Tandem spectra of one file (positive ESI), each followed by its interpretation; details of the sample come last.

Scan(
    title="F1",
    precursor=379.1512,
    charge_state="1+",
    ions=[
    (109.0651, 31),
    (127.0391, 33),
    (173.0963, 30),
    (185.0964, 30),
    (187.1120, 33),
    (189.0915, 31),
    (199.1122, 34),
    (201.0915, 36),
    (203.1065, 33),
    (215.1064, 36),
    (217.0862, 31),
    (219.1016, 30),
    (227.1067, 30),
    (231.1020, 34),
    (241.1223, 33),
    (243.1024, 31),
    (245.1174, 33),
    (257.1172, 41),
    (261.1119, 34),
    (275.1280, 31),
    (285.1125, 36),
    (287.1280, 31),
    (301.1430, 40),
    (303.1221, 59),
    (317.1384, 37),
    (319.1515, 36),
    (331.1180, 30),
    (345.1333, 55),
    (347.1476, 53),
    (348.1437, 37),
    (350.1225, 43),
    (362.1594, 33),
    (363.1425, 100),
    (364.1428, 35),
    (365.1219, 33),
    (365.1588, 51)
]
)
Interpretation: Probably not a sample metabolite as such: calcium adduct ion, CaC18H29NO3S+. (p = 0.68). Retention 334 s.

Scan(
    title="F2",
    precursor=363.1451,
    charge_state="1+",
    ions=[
    (157.1013, 16, "C12H13+"),
    (159.0805, 15, "C11H11O+"),
    (171.1170, 15, "C13H15+"),
    (173.0964, 19, "C12H13O+"),
    (185.0963, 16, "C13H13O+"),
    (187.0754, 17, "C12H11O2+"),
    (197.0965, 18, "C14H13O+"),
    (199.1120, 18, "C14H15O+"),
    (201.0913, 18, "C13H13O2+"),
    (203.1071, 19, "C13H15O2+"),
    (213.0911, 21, "C14H13O2+"),
    (215.1069, 24, "C14H15O2+"),
    (217.0860, 17, "C13H13O3+"),
    (225.0912, 15, "C15H13O2+"),
    (227.1070, 23, "C15H15O2+"),
    (229.0861, 15, "C14H13O3+"),
    (229.1224, 23, "C15H17O2+"),
    (231.1019, 22, "C14H15O3+"),
    (241.1220, 23, "C16H17O2+"),
    (243.1017, 23, "C15H15O3+"),
    (245.1173, 19, "C15H17O3+"),
    (257.1169, 25, "C16H17O3+"),
    (259.1323, 16, "C16H19O3+"),
    (271.0949, 15),
    (271.1324, 16, "C17H19O3+ loss of C2H4O4"),
    (273.1120, 20, "C16H17O4+ loss of C3H6O3"),
    (275.1279, 19, "C16H19O4+ loss of C3H4O3"),
    (285.1118, 27, "C17H17O4+ loss of C2H6O3"),
    (287.1270, 20, "C17H19O4+ loss of C2H4O3"),
    (301.1427, 20, "C18H21O4+ loss of CH2O3"),
    (303.1209, 34),
    (317.1371, 31),
    (345.1324, 30, "C19H21O6+ loss of H2O"),
    (347.1479, 18),
    (361.1656, 20),
    (363.1440, 100, "C19H23O7+ (precursor)")
]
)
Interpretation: Likely formula C19H22O7 ([M+H]+, ion C19H23O7+). (p = 0.91). Retention 334 s.
Structure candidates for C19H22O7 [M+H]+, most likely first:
  10% Nagilactone C, CC(C)c1oc(=O)cc2c1C(O)C1OC(=O)C3(C)C(O)C4OC4C2(C)C13
  4% COC(=O)CC1OC(=O)C=C2C3(C)CCCC4(C)C(=O)OC(C43)C3OC213
  3% CC(CO)C1OC(=O)C=C2C3(C)CC4OC4C4(C)C(=O)OC(C34)C3OC213
  83% not listed

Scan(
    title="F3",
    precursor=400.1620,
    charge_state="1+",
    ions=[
    (133.1013, 100, "C10H13+"),
    (135.0805, 30, "C9H11O+"),
    (163.0755, 39, "C10H11O2+"),
    (173.0963, 36, "C12H13O+"),
    (175.0753, 34, "C11H11O2+"),
    (189.0915, 35, "C12H13O2+"),
    (191.0703, 32, "C11H11O3+"),
    (201.0912, 34, "C13H13O2+"),
    (203.0707, 34, "C12H11O3+"),
    (203.1068, 38, "C13H15O2+"),
    (205.0859, 31, "C12H13O3+"),
    (213.0909, 35, "C14H13O2+"),
    (215.1069, 41, "C14H15O2+"),
    (217.0866, 40, "C13H13O3+"),
    (219.1017, 33, "C13H15O3+"),
    (231.1014, 33, "C14H15O3+"),
    (241.1216, 33, "C16H17O2+"),
    (243.1016, 31, "C15H15O3+"),
    (245.1174, 31, "C15H17O3+"),
    (247.0971, 35, "C14H15O4+"),
    (275.1273, 33, "C16H19O4+"),
    (277.1070, 34, "C15H17O5+"),
    (285.1124, 31, "C17H17O4+"),
    (287.0915, 36, "C16H15O5+"),
    (289.1068, 38, "C16H17O5+"),
    (303.1222, 46, "C17H19O5+ loss of CH7NO4"),
    (317.1380, 33),
    (323.1124, 32, "C16H19O7+ loss of C2H7NO2"),
    (337.1253, 37),
    (340.1200, 35),
    (347.1493, 39),
    (363.1426, 53),
    (365.1230, 55, "C18H21O8+ loss of H2O + NH3"),
    (365.1598, 66),
    (381.1538, 31),
    (383.1319, 48)
]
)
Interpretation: Tentative composition C18H26NO9+. (p = 0.78). Retention 324 s.

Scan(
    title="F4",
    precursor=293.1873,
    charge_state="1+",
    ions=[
    (86.0971, 100, "C5H12N+"),
    (119.0858, 9, "C9H11+"),
    (120.0811, 34, "C8H10N+"),
    (145.1014, 10, "C11H13+"),
    (147.0807, 10, "C10H11O+"),
    (159.0806, 12, "C11H11O+"),
    (161.0963, 12, "C11H13O+"),
    (163.0755, 12, "C10H11O2+"),
    (173.0963, 16, "C12H13O+"),
    (175.0756, 13, "C11H11O2+"),
    (177.0912, 11, "C11H13O2+"),
    (180.1021, 85, "C10H14NO2+"),
    (187.0758, 10),
    (187.1119, 15, "C13H15O+"),
    (189.0913, 14, "C12H13O2+"),
    (191.0705, 9, "C11H11O3+"),
    (191.1070, 9, "C12H15O2+"),
    (201.0912, 10, "C13H13O2+ loss of C3H12N2O"),
    (203.1071, 10, "C13H15O2+ loss of C3H10N2O"),
    (205.0863, 12, "C12H13O3+ loss of C4H12N2"),
    (205.1227, 10, "C13H17O2+ loss of C3H8N2O"),
    (208.1195, 15),
    (215.1069, 11, "C14H15O2+ loss of C2H10N2O"),
    (217.0863, 13),
    (219.1021, 13, "C13H15O3+ loss of C3H10N2"),
    (231.1017, 10),
    (233.0815, 16),
    (233.1173, 18, "C14H17O3+ loss of C2H8N2"),
    (234.1122, 9, "C13H16NO3+ loss of C3H9N"),
    (235.0966, 10),
    (247.0966, 9),
    (247.1332, 13, "C15H19O3+ loss of CH6N2"),
    (275.1273, 14),
    (276.1225, 12),
    (291.2155, 9),
    (293.1875, 12, "C16H25N2O3+ (precursor)")
]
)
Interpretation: Tentatively COC(=O)C(Cc1ccccc1)NC(=O)C(N)CC(C)C or a related isomer (C16H24N2O3, [M+H]+). (p = 0.52). Retention 327 s.
Structure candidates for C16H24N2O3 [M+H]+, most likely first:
  39% COC(=O)C(Cc1ccccc1)NC(=O)C(N)CC(C)C
  61% not listed

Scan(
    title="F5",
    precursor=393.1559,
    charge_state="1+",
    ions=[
    (96.0813, 88),
    (101.0602, 17, "C5H9O2+"),
    (109.0651, 16, "C7H9O+"),
    (159.0804, 17, "C11H11O+"),
    (163.0753, 17, "C10H11O2+"),
    (173.0964, 18, "C12H13O+"),
    (213.0915, 16, "C14H13O2+"),
    (215.1072, 17, "C14H15O2+"),
    (227.1065, 21, "C15H15O2+"),
    (231.1015, 19, "C14H15O3+"),
    (241.1228, 18, "C16H17O2+"),
    (243.1012, 22, "C15H15O3+"),
    (243.1384, 18, "C16H19O2+"),
    (245.1173, 19, "C15H17O3+"),
    (253.1228, 18, "C17H17O2+"),
    (255.1014, 17, "C16H15O3+"),
    (257.1175, 16, "C16H17O3+"),
    (269.1177, 17, "C17H17O3+"),
    (271.0960, 16, "C16H15O4+"),
    (271.1332, 19, "C17H19O3+"),
    (273.1122, 17, "C16H17O4+"),
    (285.1484, 18, "C18H21O3+"),
    (287.1270, 20, "C17H19O4+"),
    (315.1210, 20),
    (329.1376, 18, "C19H21O5+ loss of CH2O2 + H2O"),
    (331.1165, 17, "C18H19O6+ loss of C2H6O2"),
    (331.1533, 20, "C19H23O5+ loss of CH2O3"),
    (347.1468, 23),
    (359.1465, 17),
    (361.1382, 19),
    (375.1414, 32),
    (376.1400, 17),
    (377.1574, 19),
    (391.1339, 20),
    (391.2282, 17),
    (393.1540, 100, "C20H25O8+ (precursor)")
]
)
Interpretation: Likely formula C20H24O8 ([M+H]+, ion C20H25O8+). (p = 0.86). Retention 329 s.

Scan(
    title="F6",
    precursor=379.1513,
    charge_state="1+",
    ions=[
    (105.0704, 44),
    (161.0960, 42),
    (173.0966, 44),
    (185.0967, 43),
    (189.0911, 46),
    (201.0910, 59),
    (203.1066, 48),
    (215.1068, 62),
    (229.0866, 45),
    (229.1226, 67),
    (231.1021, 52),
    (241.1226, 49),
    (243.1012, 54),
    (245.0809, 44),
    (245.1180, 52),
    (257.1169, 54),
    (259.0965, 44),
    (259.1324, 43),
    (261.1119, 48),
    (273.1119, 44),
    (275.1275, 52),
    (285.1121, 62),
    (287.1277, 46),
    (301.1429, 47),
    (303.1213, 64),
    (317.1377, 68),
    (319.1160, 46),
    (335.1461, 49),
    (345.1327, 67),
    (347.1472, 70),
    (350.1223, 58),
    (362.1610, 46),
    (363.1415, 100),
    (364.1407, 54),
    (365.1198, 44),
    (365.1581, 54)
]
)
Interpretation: Probably not a sample metabolite as such: calcium adduct ion, CaC18H29NO3S+. (p = 0.68). Retention 322 s.

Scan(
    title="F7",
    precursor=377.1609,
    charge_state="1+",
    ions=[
    (135.0806, 24, "C9H11O+"),
    (173.0966, 22, "C12H13O+"),
    (199.1116, 23, "C14H15O+"),
    (201.0914, 25, "C13H13O2+"),
    (211.1116, 24, "C15H15O+"),
    (213.0909, 22, "C14H13O2+"),
    (215.1064, 25, "C14H15O2+"),
    (225.0908, 20, "C15H13O2+"),
    (227.1067, 26, "C15H15O2+"),
    (229.1223, 23, "C15H17O2+"),
    (231.1019, 21, "C14H15O3+"),
    (239.1065, 21, "C16H15O2+"),
    (241.1228, 22, "C16H17O2+"),
    (243.1013, 25, "C15H15O3+"),
    (243.1380, 24, "C16H19O2+"),
    (253.1224, 21, "C17H17O2+"),
    (255.1009, 22, "C16H15O3+"),
    (257.1174, 26, "C16H17O3+"),
    (259.0966, 24, "C15H15O4+"),
    (271.0967, 22, "C16H15O4+"),
    (271.1330, 26, "C17H19O3+"),
    (273.1118, 24, "C16H17O4+"),
    (285.1114, 24, "C17H17O4+ loss of C3H8O3"),
    (287.1271, 22, "C17H19O4+ loss of C3H6O3"),
    (299.1277, 29, "C18H19O4+ loss of C2H6O3"),
    (301.1075, 23, "C17H17O5+ loss of C3H8O2"),
    (313.1441, 20, "C19H21O4+ loss of CH2O2 + H2O"),
    (315.1212, 22),
    (317.1010, 27, "C17H17O6+ loss of C3H8O"),
    (317.1350, 31),
    (331.1523, 30),
    (359.1492, 30, "C20H23O6+ loss of H2O"),
    (360.1414, 25),
    (361.1270, 23, "C19H21O7+ loss of CH4"),
    (375.2362, 27),
    (377.1601, 100, "C20H25O7+ (precursor)")
]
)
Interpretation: Likely formula C20H24O7 ([M+H]+, ion C20H25O7+). (p = 0.83). Retention 331 s.

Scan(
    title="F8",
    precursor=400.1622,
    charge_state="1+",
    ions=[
    (83.0499, 44, "C5H7O+"),
    (125.0599, 41, "C7H9O2+"),
    (137.0596, 41, "C8H9O2+"),
    (155.0705, 57, "C8H11O3+"),
    (159.0805, 42, "C11H11O+"),
    (173.0963, 46, "C12H13O+"),
    (177.0911, 46, "C11H13O2+"),
    (189.0909, 51, "C12H13O2+"),
    (199.1120, 44, "C14H15O+"),
    (201.0909, 49, "C13H13O2+"),
    (203.0704, 41, "C12H11O3+"),
    (203.1067, 45, "C13H15O2+"),
    (215.1071, 46, "C14H15O2+"),
    (217.0862, 55, "C13H13O3+"),
    (231.1016, 44, "C14H15O3+"),
    (241.1217, 47, "C16H17O2+"),
    (243.1008, 47, "C15H15O3+"),
    (245.1166, 41, "C15H17O3+"),
    (259.0964, 42, "C15H15O4+"),
    (275.1284, 53, "C16H19O4+"),
    (287.1285, 51, "C17H19O4+"),
    (289.1071, 55, "C16H17O5+"),
    (303.1218, 52, "C17H19O5+ loss of CH7NO4"),
    (305.1014, 55, "C16H17O6+ loss of C2H9NO3"),
    (305.1381, 41, "C17H21O5+ loss of CH5NO4"),
    (319.1531, 45),
    (321.1314, 50),
    (335.1120, 41, "C17H19O7+ loss of CH7NO2"),
    (335.1485, 49),
    (347.1499, 45),
    (349.1273, 59),
    (363.1436, 71),
    (365.1227, 77, "C18H21O8+ loss of H2O + NH3"),
    (365.1590, 100),
    (381.1523, 59),
    (398.2331, 86)
]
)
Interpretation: Tentative composition C18H26NO9+. This scan alone may not settle the call. (p = 0.78). Retention 336 s.

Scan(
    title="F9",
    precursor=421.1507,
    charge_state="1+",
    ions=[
    (163.0756, 10, "C10H11O2+"),
    (211.1117, 9, "C15H15O+"),
    (213.0920, 10, "C14H13O2+"),
    (227.1069, 9, "C15H15O2+"),
    (239.1067, 10, "C16H15O2+"),
    (241.0863, 9, "C15H13O3+"),
    (241.1224, 9, "C16H17O2+"),
    (243.1018, 11, "C15H15O3+"),
    (253.1214, 9, "C17H17O2+"),
    (269.1171, 9, "C17H17O3+"),
    (271.0964, 8, "C16H15O4+"),
    (271.1331, 9, "C17H19O3+"),
    (283.1330, 9, "C18H19O3+"),
    (287.1268, 9, "C17H19O4+"),
    (297.1125, 8, "C18H17O4+"),
    (299.1272, 9, "C18H19O4+"),
    (313.1433, 8, "C19H21O4+"),
    (315.1217, 11, "C18H19O5+"),
    (329.1383, 8, "C19H21O5+ loss of C2H4O4"),
    (343.1184, 10, "C19H19O6+ loss of C2H6O3"),
    (357.1332, 8, "C20H21O6+ loss of CH2O2 + H2O"),
    (359.1471, 13),
    (361.1284, 8, "C19H21O7+ loss of C2H4O2"),
    (375.1413, 10),
    (387.1429, 11),
    (388.1383, 9),
    (389.1251, 9, "C20H21O8+ loss of CH4O"),
    (390.1565, 8),
    (403.1399, 11, "C21H23O8+ loss of H2O"),
    (403.1743, 9),
    (404.1725, 11),
    (405.1549, 12),
    (419.1704, 13),
    (419.2202, 9),
    (419.2605, 19),
    (421.1476, 100, "C21H25O9+ (precursor)")
]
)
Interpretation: The ion is C21H25O9+. (p = 0.93). Retention 332 s.

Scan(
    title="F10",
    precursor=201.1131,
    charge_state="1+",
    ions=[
    (81.0705, 7, "C6H9+"),
    (95.0861, 20, "C7H11+"),
    (105.0703, 7, "C8H9+ loss of C2H8O4"),
    (107.0860, 7, "C8H11+ loss of C2H6O4"),
    (121.0651, 8, "C8H9O+ loss of C2H8O3"),
    (123.0807, 44, "C8H11O+ loss of C2H6O3"),
    (128.9510, 10),
    (129.0701, 9, "C10H9+ loss of H8O4"),
    (131.0857, 9),
    (139.0754, 9, "C8H11O2+ loss of C2H6O2"),
    (141.0910, 9, "C8H13O2+ loss of C2H4O2"),
    (142.0779, 7),
    (143.0858, 16),
    (145.0649, 8),
    (145.1013, 14),
    (151.0755, 100, "C9H11O2+ loss of CH6O2"),
    (152.0789, 8),
    (155.0856, 11),
    (155.1067, 22, "C9H15O2+ loss of CH2O2"),
    (157.1014, 19),
    (159.0807, 12),
    (159.1169, 10),
    (167.0704, 8, "C9H11O3+ loss of CH6O"),
    (167.1068, 8),
    (169.0860, 11, "C9H13O3+ loss of CH4O"),
    (171.0806, 10),
    (173.0598, 10),
    (173.0962, 29),
    (173.1328, 8),
    (175.0755, 7),
    (175.1118, 7),
    (183.0808, 7),
    (183.1017, 8, "C10H15O3+ loss of H2O"),
    (199.0757, 19),
    (199.1120, 35),
    (199.1483, 9)
]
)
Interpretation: Likely formula C10H16O4 ([M+H]+, ion C10H17O4+). This scan alone may not settle the call. (p = 0.82). Retention 335 s.

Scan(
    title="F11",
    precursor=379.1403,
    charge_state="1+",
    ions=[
    (159.0808, 16, "C11H11O+"),
    (163.0753, 16, "C10H11O2+"),
    (173.0962, 16, "C12H13O+"),
    (189.0910, 17, "C12H13O2+"),
    (199.1119, 18, "C14H15O+"),
    (201.0914, 23, "C13H13O2+"),
    (213.0909, 19, "C14H13O2+"),
    (215.1068, 22, "C14H15O2+"),
    (227.1065, 19, "C15H15O2+"),
    (229.1226, 21, "C15H17O2+"),
    (231.1015, 18, "C14H15O3+"),
    (241.0863, 18, "C15H13O3+"),
    (241.1225, 21, "C16H17O2+"),
    (243.1012, 21, "C15H15O3+"),
    (245.1172, 22, "C15H17O3+"),
    (257.1169, 25, "C16H17O3+"),
    (259.0963, 17, "C15H15O4+"),
    (271.1324, 20, "C17H19O3+"),
    (273.1116, 23, "C16H17O4+"),
    (285.1115, 22, "C17H17O4+ loss of C2H6O4"),
    (299.1274, 18, "C18H19O4+ loss of CH4O4"),
    (301.1062, 23, "C17H17O5+ loss of C2H6O3"),
    (315.1217, 20, "C18H19O5+ loss of CH2O2 + H2O"),
    (317.1374, 28, "C18H21O5+ loss of CH2O3"),
    (319.1158, 24),
    (343.1545, 19),
    (345.1312, 18),
    (360.1463, 17),
    (361.1258, 24),
    (361.1642, 24),
    (362.1602, 16),
    (363.1434, 29),
    (377.1171, 17),
    (377.1614, 22),
    (377.2080, 23),
    (379.1376, 100, "C19H23O8+ (precursor)")
]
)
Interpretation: The ion is C19H23O8+. (p = 0.97). Retention 334 s.

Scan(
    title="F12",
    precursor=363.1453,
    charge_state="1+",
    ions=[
    (159.0804, 19, "C11H11O+"),
    (173.0965, 22, "C12H13O+"),
    (177.0910, 22, "C11H13O2+"),
    (185.0962, 23, "C13H13O+"),
    (199.1121, 21, "C14H15O+"),
    (201.0910, 19, "C13H13O2+"),
    (203.1068, 19, "C13H15O2+"),
    (213.0913, 25, "C14H13O2+"),
    (215.1067, 29, "C14H15O2+"),
    (217.0858, 19, "C13H13O3+"),
    (225.0908, 19, "C15H13O2+"),
    (227.1069, 21, "C15H15O2+"),
    (229.1225, 27, "C15H17O2+"),
    (239.1064, 20, "C16H15O2+"),
    (241.0858, 20, "C15H13O3+"),
    (241.1224, 23, "C16H17O2+"),
    (243.1016, 36, "C15H15O3+"),
    (243.1383, 21, "C16H19O2+"),
    (245.1173, 22, "C15H17O3+"),
    (255.1379, 19, "C17H19O2+"),
    (257.0936, 20),
    (257.1164, 29, "C16H17O3+"),
    (259.0965, 22, "C15H15O4+"),
    (259.1325, 25, "C16H19O3+"),
    (271.1325, 21, "C17H19O3+ loss of C2H4O4"),
    (285.1119, 23, "C17H17O4+ loss of C2H6O3"),
    (286.1060, 20, "C13H18O7+•"),
    (287.1278, 23, "C17H19O4+ loss of C2H4O3"),
    (299.1277, 19, "C18H19O4+ loss of CH2O2 + H2O"),
    (301.1420, 28),
    (303.1224, 29, "C17H19O5+ loss of C2H4O2"),
    (317.1371, 30),
    (331.1279, 45),
    (345.1321, 36, "C19H21O6+ loss of H2O"),
    (347.1468, 21),
    (363.1437, 100, "C19H23O7+ (precursor)")
]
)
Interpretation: Likely formula C19H22O7 ([M+H]+, ion C19H23O7+). (p = 0.93). Retention 329 s.
Structure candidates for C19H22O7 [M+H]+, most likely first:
  26% Nagilactone C, CC(C)c1oc(=O)cc2c1C(O)C1OC(=O)C3(C)C(O)C4OC4C2(C)C13
  4% CC(CO)C1OC(=O)C=C2C3(C)CC4OC4C4(C)C(=O)OC(C34)C3OC213
  3% CC(O)(CO)C1OC(=O)C=C2C3(C)CC=CC4(C)C(=O)OC(C43)C3OC231
  67% not listed

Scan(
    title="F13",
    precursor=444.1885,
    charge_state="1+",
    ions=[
    (83.0496, 43, "C5H7O+"),
    (95.0496, 40, "C6H7O+"),
    (109.0652, 49, "C7H9O+"),
    (117.0549, 50, "C5H9O3+"),
    (151.0753, 43, "C9H11O2+"),
    (189.0914, 44, "C12H13O2+"),
    (197.0959, 45, "C14H13O+"),
    (203.1069, 44, "C13H15O2+"),
    (213.0909, 44, "C14H13O2+"),
    (215.1067, 45, "C14H15O2+"),
    (227.1066, 43, "C15H15O2+"),
    (231.1016, 48, "C14H15O3+"),
    (241.1221, 42, "C16H17O2+"),
    (243.1019, 56, "C15H15O3+"),
    (245.1173, 42, "C15H17O3+"),
    (255.1009, 44),
    (257.1167, 52),
    (261.1119, 42, "C15H17O4+"),
    (269.1172, 40, "C17H17O3+"),
    (271.0965, 42),
    (287.1276, 41, "C17H19O4+"),
    (289.1068, 52),
    (303.1225, 40, "C17H19O5+"),
    (305.1017, 41),
    (315.1221, 40, "C18H19O5+"),
    (317.1019, 42, "C17H17O6+"),
    (331.1169, 54, "C18H19O6+"),
    (347.1493, 42, "C19H23O6+ loss of CH7NO4"),
    (349.1269, 79),
    (363.1436, 41, "C19H23O7+ loss of CH7NO3"),
    (377.1224, 67, "C19H21O8+ loss of CH9NO2"),
    (391.1381, 76, "C20H23O8+ loss of 2 H2O + NH3"),
    (395.1339, 54, "C19H23O9+ loss of CH7NO"),
    (399.1441, 40),
    (409.1490, 100, "C20H25O9+ loss of H2O + NH3"),
    (427.1596, 53, "C20H27O10+ loss of NH3")
]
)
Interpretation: Tentative composition C20H30NO10+. (p = 0.61). Retention 327 s.

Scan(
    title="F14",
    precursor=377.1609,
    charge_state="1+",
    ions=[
    (159.0807, 21, "C11H11O+"),
    (161.0960, 21, "C11H13O+"),
    (167.1431, 22, "C11H19O+"),
    (201.0916, 22, "C13H13O2+"),
    (211.1123, 22, "C15H15O+"),
    (213.0914, 29, "C14H13O2+"),
    (215.1071, 22, "C14H15O2+"),
    (227.1071, 28, "C15H15O2+"),
    (229.0852, 21, "C14H13O3+"),
    (229.1222, 23, "C15H17O2+"),
    (239.1064, 23, "C16H15O2+"),
    (241.1219, 23, "C16H17O2+"),
    (243.1014, 30, "C15H15O3+"),
    (243.1373, 21, "C16H19O2+"),
    (245.1170, 26, "C15H17O3+"),
    (253.1221, 27, "C17H17O2+"),
    (255.1009, 23, "C16H15O3+"),
    (257.1168, 29, "C16H17O3+"),
    (259.0961, 23, "C15H15O4+"),
    (269.1171, 24, "C17H17O3+"),
    (271.0960, 21, "C16H15O4+"),
    (271.1327, 33, "C17H19O3+"),
    (273.1116, 26, "C16H17O4+"),
    (285.1110, 22),
    (287.1267, 24),
    (299.1269, 26, "C18H19O4+ loss of C2H6O3"),
    (301.1057, 21),
    (315.1219, 23, "C18H19O5+ loss of C2H6O2"),
    (317.1380, 26, "C18H21O5+ loss of C2H4O2"),
    (331.1529, 32, "C19H23O5+ loss of CH2O2"),
    (333.1315, 24),
    (359.1464, 29),
    (360.1432, 26),
    (361.1266, 30),
    (375.2364, 28),
    (377.1601, 100, "C20H25O7+ (precursor)")
]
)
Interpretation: Likely formula C20H24O7 ([M+H]+, ion C20H25O7+). (p = 0.73). Retention 322 s.

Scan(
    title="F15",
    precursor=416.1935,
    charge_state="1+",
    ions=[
    (83.0496, 45, "C5H7O+"),
    (109.0651, 41, "C7H9O+"),
    (155.0703, 53, "C8H11O3+"),
    (157.1012, 41, "C12H13+"),
    (175.0752, 44, "C11H11O2+"),
    (177.0910, 39, "C11H13O2+"),
    (189.0910, 48, "C12H13O2+"),
    (191.1065, 39, "C12H15O2+"),
    (201.0909, 39, "C13H13O2+"),
    (203.1069, 47, "C13H15O2+"),
    (213.0909, 44, "C14H13O2+"),
    (215.1067, 41, "C14H15O2+"),
    (217.0856, 47, "C13H13O3+"),
    (229.1223, 43),
    (231.1012, 51),
    (239.1063, 39, "C16H15O2+"),
    (253.1217, 40, "C17H17O2+"),
    (257.1168, 45, "C16H17O3+"),
    (259.0971, 57),
    (265.1220, 46, "C18H17O2+"),
    (277.1065, 41),
    (285.1115, 41, "C17H17O4+"),
    (297.1122, 41, "C18H17O4+"),
    (303.1222, 45, "C17H19O5+"),
    (311.1279, 40),
    (319.1172, 39, "C17H19O6+ loss of C2H11NO3"),
    (321.1329, 50, "C17H21O6+ loss of C2H9NO3"),
    (331.1169, 40, "C18H19O6+ loss of CH11NO3"),
    (333.1324, 44, "C18H21O6+ loss of CH9NO3"),
    (349.1272, 41, "C18H21O7+ loss of CH9NO2"),
    (357.1325, 45),
    (363.1433, 64, "C19H23O7+ loss of 2 H2O + NH3"),
    (379.1384, 53),
    (381.1182, 48),
    (381.1536, 100, "C19H25O8+ loss of H2O + NH3"),
    (414.2279, 67)
]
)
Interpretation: Likely formula C19H26O9 ([M+NH4]+, ion C19H30NO9+). This scan alone may not settle the call. (p = 0.83). Retention 327 s.

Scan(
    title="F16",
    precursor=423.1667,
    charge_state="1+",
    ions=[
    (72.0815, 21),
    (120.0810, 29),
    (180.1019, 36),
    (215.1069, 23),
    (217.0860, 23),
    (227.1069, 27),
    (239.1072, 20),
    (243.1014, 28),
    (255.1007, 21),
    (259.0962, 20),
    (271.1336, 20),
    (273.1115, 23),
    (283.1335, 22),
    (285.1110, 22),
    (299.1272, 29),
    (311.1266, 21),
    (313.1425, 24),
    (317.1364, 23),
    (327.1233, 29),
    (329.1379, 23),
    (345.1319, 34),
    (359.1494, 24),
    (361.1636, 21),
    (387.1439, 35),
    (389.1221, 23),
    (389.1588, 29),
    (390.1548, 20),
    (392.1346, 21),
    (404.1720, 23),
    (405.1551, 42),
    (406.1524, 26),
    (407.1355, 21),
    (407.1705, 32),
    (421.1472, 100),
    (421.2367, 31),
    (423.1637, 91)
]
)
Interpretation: Precursor loses H2O to 405.1551, 2 H2O to 387.1439, CH2O2 + H2O to 359.1494, C6H12O6 to 243.1014. Small ions: 120.0810 C8H10N+, 72.0815 C4H10N+. Often a marker: 120.0810 (phenylalanine immonium); isomers are possible. Retention 336 s.

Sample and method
Listed for the study as a whole: Synechococcus, environmental samples
MS platform: Q Exactive HF-X
Preparation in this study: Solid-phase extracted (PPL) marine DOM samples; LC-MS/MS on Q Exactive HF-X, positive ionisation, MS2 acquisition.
Method: positive mode, MS2, Q Exactive HF-X
Project: DOM Interlab-LCMS 2021 - lab 18
Keywords: DOM, Interlab LCMS
Repository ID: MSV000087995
